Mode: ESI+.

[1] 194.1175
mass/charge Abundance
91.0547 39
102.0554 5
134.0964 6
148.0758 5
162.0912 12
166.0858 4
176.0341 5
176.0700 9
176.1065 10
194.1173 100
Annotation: Ion C11H16NO2+, likely [M+H]+ of C11H15NO2; structure open. (p = 0.90). RT 80 s.
Peaks:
194.1173: C11H16NO2+ precursor
166.0858: C9H12NO2+ loss of C2H4
162.0912: C10H12NO+ loss of CH4O
148.0758: C9H10NO+ loss of C2H6O
134.0964: C9H12N+ loss of C2H4O2
102.0554: C4H8NO2+ loss of C7H8
91.0547: C7H7+ loss of C4H9NO2

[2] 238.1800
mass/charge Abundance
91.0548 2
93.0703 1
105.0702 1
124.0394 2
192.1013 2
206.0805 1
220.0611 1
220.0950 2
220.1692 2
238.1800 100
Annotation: Precursor loses H2O to 220.1692. Low-mass fragments fit 124.0394 C6H6NO2+, 105.0702 C8H9+, 93.0703 C7H9+, 91.0548 C7H7+. Possible markers: 91.0548 (benzyl or tropylium). RT 80 s.

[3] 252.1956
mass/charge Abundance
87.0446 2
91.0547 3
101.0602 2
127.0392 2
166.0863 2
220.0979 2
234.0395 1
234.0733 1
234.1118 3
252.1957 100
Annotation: Composition C15H26NO2+; not identified further. RT 80 s.

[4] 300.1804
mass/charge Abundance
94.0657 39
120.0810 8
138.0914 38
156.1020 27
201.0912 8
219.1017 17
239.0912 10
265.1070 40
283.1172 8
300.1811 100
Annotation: Composition C15H26NO5+; not identified further. (p = 1.00). RT 82 s.
Peaks:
300.1811: C15H26NO5+ precursor
219.1017: C13H15O3+ loss of C2H11NO2
201.0912: C13H13O2+ loss of C2H13NO3
156.1020: C8H14NO2+ loss of C7H12O3
138.0914: C8H12NO+ loss of C7H14O4
120.0810: C8H10N+ loss of C7H16O5
94.0657: C6H8N+

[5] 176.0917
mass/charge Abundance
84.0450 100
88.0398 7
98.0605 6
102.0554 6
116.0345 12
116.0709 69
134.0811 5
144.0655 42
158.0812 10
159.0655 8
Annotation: [M+H]+ of C7H13NO4; best candidate, uncertain: dimethyl 2-aminopentanedioate, COC(=O)CCC(N)C(=O)OC. Class: Carboxylic acids and derivatives. (p = 0.69). RT 83 s.
Peaks:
159.0655: C7H11O4+ loss of NH3
158.0812: C7H12NO3+ loss of H2O
144.0655: C6H10NO3+ loss of CH4O
134.0811: C5H12NO3+ loss of C2H2O
116.0709: C5H10NO2+ loss of C2H4O2
116.0345: C4H6NO3+ loss of C3H8O
102.0554: C4H8NO2+ loss of C3H6O2
98.0605: C5H8NO+ loss of C2H6O3
88.0398: C3H6NO2+ loss of C4H8O2
84.0450: C4H6NO+ loss of C3H8O3
Possible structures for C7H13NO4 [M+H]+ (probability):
0.69 dimethyl 2-aminopentanedioate, COC(=O)CCC(N)C(=O)OC
0.31 other

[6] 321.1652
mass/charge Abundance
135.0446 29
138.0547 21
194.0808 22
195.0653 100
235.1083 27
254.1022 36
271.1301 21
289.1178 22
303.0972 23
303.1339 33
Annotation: No annotation. RT 83 s.

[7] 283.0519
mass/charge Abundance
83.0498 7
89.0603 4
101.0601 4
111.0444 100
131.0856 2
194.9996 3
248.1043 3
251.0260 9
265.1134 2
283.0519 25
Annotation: Formula candidates: C17H12ClO2+ 0.64; C16H12O3P+ 0.13. Assuming C17H12ClO2+: fragments: 251.0260 C16H8ClO+, 111.0444 C6H7O2+, 83.0498 C5H7O+. RT 84 s.

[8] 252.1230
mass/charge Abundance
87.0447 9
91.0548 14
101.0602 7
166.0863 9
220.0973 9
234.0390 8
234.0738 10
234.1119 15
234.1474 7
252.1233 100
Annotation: Composition C13H18NO4+; not identified further. (p = 0.90). RT 84 s.
Peaks:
252.1233: C13H18NO4+ precursor
220.0973: C12H14NO3+ loss of CH4O
166.0863: C9H12NO2+ loss of C4H6O2
101.0602: C5H9O2+ loss of C8H9NO2
91.0548: C7H7+ loss of C6H11NO4
87.0447: C4H7O2+ loss of C9H11NO2

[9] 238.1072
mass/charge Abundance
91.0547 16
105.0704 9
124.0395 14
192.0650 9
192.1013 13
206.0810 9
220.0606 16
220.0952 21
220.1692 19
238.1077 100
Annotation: Ion C12H16NO4+, likely [M+H]+ of C12H15NO4; structure open. RT 85 s.

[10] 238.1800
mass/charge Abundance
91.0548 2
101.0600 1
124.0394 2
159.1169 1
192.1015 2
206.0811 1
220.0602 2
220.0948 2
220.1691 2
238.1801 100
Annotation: Precursor loses H2O to 220.1691. Low-mass fragments fit 124.0394 C6H6NO2+, 101.0600 C5H9O2+, 91.0548 C7H7+. Possible markers: 91.0548 (benzyl or tropylium). RT 86 s.

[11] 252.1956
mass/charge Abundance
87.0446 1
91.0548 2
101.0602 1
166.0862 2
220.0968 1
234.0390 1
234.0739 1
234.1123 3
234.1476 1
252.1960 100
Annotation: Composition C15H26NO2+; not identified further. RT 86 s.

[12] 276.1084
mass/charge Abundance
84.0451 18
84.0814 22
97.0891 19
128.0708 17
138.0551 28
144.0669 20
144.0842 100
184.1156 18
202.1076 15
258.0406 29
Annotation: Precursor loses C5H8O4 to 144.0669. Low-mass fragments fit 138.0551 C7H8NO2+, 128.0708 C6H10NO2+, 84.0814 C5H10N+, 84.0451 C4H6NO+. Possible markers: 84.0814 (lysine or pipecolate immonium), 84.0451 (glutamate or glutamine fragment). Formula candidates: C12H22NO2S2+ 0.27. RT 89 s.

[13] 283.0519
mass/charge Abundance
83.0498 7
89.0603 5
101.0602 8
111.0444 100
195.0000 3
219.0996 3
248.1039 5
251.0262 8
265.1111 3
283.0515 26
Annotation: Formula candidates: C17H12ClO2+ 0.89. Assuming C17H12ClO2+: fragment formulas: 251.0262 C16H8ClO+, 111.0444 C6H7O2+, 83.0498 C5H7O+. RT 90 s.

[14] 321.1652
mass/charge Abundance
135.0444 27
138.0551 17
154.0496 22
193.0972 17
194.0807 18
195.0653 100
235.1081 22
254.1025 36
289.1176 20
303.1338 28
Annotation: Low-mass fragments fit 138.0551 C7H8NO2+. RT 90 s.

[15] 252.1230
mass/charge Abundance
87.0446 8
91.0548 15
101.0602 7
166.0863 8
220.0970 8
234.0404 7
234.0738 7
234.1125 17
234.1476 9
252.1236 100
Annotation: Ion C13H18NO4+, likely [M+H]+ of C13H17NO4; structure open. (p = 0.86). RT 91 s.
Peaks:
252.1236: C13H18NO4+ precursor
234.1125: C13H16NO3+ loss of H2O
220.0970: C12H14NO3+ loss of CH4O
166.0863: C9H12NO2+ loss of C4H6O2
101.0602: C5H9O2+ loss of C8H9NO2
91.0548: C7H7+ loss of C6H11NO4
87.0446: C4H7O2+ loss of C9H11NO2

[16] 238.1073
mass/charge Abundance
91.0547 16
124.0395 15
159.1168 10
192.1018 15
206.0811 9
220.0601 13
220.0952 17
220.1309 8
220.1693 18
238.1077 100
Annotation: Ion C12H16NO4+, likely [M+H]+ of C12H15NO4; structure open. (p = 0.82). RT 92 s.
Peaks:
238.1077: C12H16NO4+ precursor
206.0811: C11H12NO3+ loss of CH4O
192.1018: C11H14NO2+ loss of CH2O2
124.0395: C6H6NO2+ loss of C6H10O2
91.0547: C7H7+ loss of C5H9NO4

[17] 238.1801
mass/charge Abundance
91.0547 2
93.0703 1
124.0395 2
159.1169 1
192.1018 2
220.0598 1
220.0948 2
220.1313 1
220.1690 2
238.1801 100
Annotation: Low-mass fragments fit 124.0395 C6H6NO2+, 93.0703 C7H9+, 91.0547 C7H7+. Possible markers: 91.0547 (benzyl or tropylium). RT 92 s.

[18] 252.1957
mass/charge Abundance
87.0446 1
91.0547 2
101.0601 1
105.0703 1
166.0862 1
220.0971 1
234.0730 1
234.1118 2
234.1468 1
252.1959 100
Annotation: Composition C15H26NO2+; not identified further. (p = 0.93). RT 92 s.
Peaks:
252.1959: C15H26NO2+ precursor
166.0862: C9H12NO2+ loss of C6H14
105.0703: C8H9+ loss of C7H17NO2
101.0601: C5H9O2+ loss of C10H17N
91.0547: C7H7+ loss of C8H19NO2
87.0446: C4H7O2+ loss of C11H19N

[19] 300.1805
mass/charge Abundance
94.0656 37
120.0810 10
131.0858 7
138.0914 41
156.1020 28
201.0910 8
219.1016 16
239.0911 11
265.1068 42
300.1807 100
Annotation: Composition C15H26NO5+; not identified further. (p = 1.00). RT 94 s.
Peaks:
300.1807: C15H26NO5+ precursor
219.1016: C13H15O3+ loss of C2H11NO2
201.0910: C13H13O2+ loss of C2H13NO3
156.1020: C8H14NO2+ loss of C7H12O3
138.0914: C8H12NO+ loss of C7H14O4
131.0858: C10H11+ loss of C5H15NO5
120.0810: C8H10N+ loss of C7H16O5
94.0656: C6H8N+

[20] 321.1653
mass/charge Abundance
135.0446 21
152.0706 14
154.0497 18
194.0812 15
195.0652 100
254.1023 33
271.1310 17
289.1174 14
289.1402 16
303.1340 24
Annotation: Ion formula probably C13H25N2O7+. The call may need more than this one scan. (p = 0.54). RT 97 s.
Peaks:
289.1402: C12H21N2O6+ loss of CH4O
289.1174: C12H19NO7+•
254.1023: C12H16NO5+ loss of CH9NO2
195.0652: C10H11O4+ loss of C3H14N2O3
194.0812: C10H12NO3+ loss of C3H13NO4
154.0497: C7H8NO3+ loss of C6H17NO4
152.0706: C8H10NO2+ loss of C5H15NO5
135.0446: C8H7O2+ loss of C5H18N2O5

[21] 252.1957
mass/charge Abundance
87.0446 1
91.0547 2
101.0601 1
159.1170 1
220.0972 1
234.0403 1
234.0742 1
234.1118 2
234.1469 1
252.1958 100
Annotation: Composition C15H26NO2+; not identified further. RT 98 s.

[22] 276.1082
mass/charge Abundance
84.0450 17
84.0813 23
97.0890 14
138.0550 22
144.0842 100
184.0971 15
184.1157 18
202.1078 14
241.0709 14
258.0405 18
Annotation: Precursor loses H2O + NH3 to 241.0709, C2H2O3 to 202.1078. Low-mass fragments fit 138.0550 C7H8NO2+, 84.0813 C5H10N+, 84.0450 C4H6NO+. Possible markers: 84.0813 (lysine or pipecolate immonium), 84.0450 (glutamate or glutamine fragment). RT 99 s.

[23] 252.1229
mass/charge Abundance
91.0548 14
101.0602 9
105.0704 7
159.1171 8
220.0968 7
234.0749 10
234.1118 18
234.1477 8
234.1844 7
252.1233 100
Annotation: Ion C13H18NO4+, likely [M+H]+ of C13H17NO4; structure open. (p = 0.86). RT 102 s.
Peaks:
252.1233: C13H18NO4+ precursor
220.0968: C12H14NO3+ loss of CH4O
159.1171: C12H15+ loss of CH3NO4
105.0704: C8H9+ loss of C5H9NO4
101.0602: C5H9O2+ loss of C8H9NO2
91.0548: C7H7+ loss of C6H11NO4

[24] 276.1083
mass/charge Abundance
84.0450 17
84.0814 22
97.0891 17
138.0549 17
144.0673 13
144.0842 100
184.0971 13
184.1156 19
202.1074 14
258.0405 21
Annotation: Precursor loses C5H8O4 to 144.0673. Low-mass fragments fit 84.0814 C5H10N+, 84.0450 C4H6NO+. Possible markers: 84.0814 (lysine or pipecolate immonium), 84.0450 (glutamate or glutamine fragment). Formula candidates: C12H22NO2S2+ 0.27. RT 105 s.

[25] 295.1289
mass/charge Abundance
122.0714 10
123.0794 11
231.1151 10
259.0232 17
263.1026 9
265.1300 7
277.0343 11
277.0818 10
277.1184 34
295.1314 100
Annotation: Ion C14H19N2O5+, likely [M+H]+ of C14H18N2O5; structure open. RT 106 s.

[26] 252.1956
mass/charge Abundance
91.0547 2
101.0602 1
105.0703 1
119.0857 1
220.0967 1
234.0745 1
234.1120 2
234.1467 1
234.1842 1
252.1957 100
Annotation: Composition C15H26NO2+; not identified further. (p = 0.93). RT 110 s.
Peaks:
252.1957: C15H26NO2+ precursor
119.0857: C9H11+ loss of C6H15NO2
105.0703: C8H9+ loss of C7H17NO2
101.0602: C5H9O2+ loss of C10H17N
91.0547: C7H7+ loss of C8H19NO2

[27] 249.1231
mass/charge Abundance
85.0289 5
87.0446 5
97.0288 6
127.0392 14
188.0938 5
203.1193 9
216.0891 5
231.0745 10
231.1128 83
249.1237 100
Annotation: Ion formula probably C13H17N2O3+. Another ion of the same compound would help confirm this. (p = 0.75). RT 111 s.
Peaks:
249.1237: C13H17N2O3+ precursor
231.1128: C13H15N2O2+ loss of H2O
203.1193: C12H15N2O+ loss of CH2O2
127.0392: C6H7O3+ loss of C7H10N2
97.0288: C5H5O2+ loss of C8H12N2O
87.0446: C4H7O2+ loss of C9H10N2O
85.0289: C4H5O2+ loss of C9H12N2O

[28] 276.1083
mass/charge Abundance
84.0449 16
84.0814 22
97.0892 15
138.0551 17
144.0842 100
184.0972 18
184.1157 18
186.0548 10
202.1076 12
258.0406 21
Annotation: Precursor loses C2H2O3 to 202.1076. Low-mass fragments fit 138.0551 C7H8NO2+, 84.0814 C5H10N+, 84.0449 C4H6NO+. Possible markers: 84.0814 (lysine or pipecolate immonium), 84.0449 (glutamate or glutamine fragment). RT 111 s.

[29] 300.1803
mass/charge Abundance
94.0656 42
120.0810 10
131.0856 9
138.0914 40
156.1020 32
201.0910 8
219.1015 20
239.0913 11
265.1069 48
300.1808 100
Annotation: Composition C15H26NO5+; not identified further. (p = 1.00). RT 112 s.
Peaks:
300.1808: C15H26NO5+ precursor
219.1015: C13H15O3+ loss of C2H11NO2
201.0910: C13H13O2+ loss of C2H13NO3
156.1020: C8H14NO2+ loss of C7H12O3
138.0914: C8H12NO+ loss of C7H14O4
131.0856: C10H11+ loss of C5H15NO5
120.0810: C8H10N+ loss of C7H16O5
94.0656: C6H8N+

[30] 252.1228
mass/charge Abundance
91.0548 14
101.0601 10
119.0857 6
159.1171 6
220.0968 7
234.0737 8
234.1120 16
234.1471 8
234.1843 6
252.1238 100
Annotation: Ion C13H18NO4+, likely [M+H]+ of C13H17NO4; structure open. (p = 0.86). RT 114 s.
Peaks:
252.1238: C13H18NO4+ precursor
220.0968: C12H14NO3+ loss of CH4O
159.1171: C12H15+ loss of CH3NO4
119.0857: C9H11+ loss of C4H7NO4
101.0601: C5H9O2+ loss of C8H9NO2
91.0548: C7H7+ loss of C6H11NO4

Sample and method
Source given for the study: environmental samples
Instrument: Q Exactive
Study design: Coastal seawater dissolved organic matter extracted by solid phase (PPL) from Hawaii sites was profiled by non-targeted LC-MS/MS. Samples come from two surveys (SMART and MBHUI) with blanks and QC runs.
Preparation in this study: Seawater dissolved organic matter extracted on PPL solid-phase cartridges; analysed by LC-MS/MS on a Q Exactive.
Extract: PPL solid phase extraction
Setting: coastal survey (MBHUI)
Material: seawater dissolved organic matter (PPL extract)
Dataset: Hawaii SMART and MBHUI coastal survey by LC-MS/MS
